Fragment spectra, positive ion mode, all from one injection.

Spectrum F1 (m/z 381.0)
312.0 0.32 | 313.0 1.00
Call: Likely inorganic or metal-containing ion. This scan alone may not settle the call. Retention 1939 s. CE 35.

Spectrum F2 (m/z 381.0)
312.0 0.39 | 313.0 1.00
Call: Likely inorganic or metal-containing ion. This scan alone may not settle the call. Retention 1941 s. CE 35.

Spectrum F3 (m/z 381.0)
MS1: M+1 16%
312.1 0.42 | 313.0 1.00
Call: Likely inorganic or metal-containing ion. This scan alone may not settle the call. Retention 1944 s. CE 35.

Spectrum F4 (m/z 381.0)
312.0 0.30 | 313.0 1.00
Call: Likely inorganic or metal-containing ion. This scan alone may not settle the call. Retention 1946 s. CE 35.

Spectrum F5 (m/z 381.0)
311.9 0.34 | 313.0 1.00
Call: Likely inorganic or metal-containing ion. This scan alone may not settle the call. Retention 1956 s. CE 35.

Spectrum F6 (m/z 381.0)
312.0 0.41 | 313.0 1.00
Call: Likely inorganic or metal-containing ion. This scan alone may not settle the call. Retention 1957 s. CE 35.

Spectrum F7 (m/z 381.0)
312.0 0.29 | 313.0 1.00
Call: Likely inorganic or metal-containing ion. This scan alone may not settle the call. Retention 1959 s. CE 35.

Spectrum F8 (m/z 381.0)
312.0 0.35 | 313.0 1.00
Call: Likely inorganic or metal-containing ion. This scan alone may not settle the call. Retention 1961 s. CE 35.

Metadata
Organisms in the study include: Solanum lycopersicum, Solanum peruvianum, Solanum pennellii, Solanum galapagense
MS platform: LTQ-FT (Thermo Fisher Scientific)
Run details: tissue: fruit; organism: Solanum peruvianum; cultivar: LA0372
Study: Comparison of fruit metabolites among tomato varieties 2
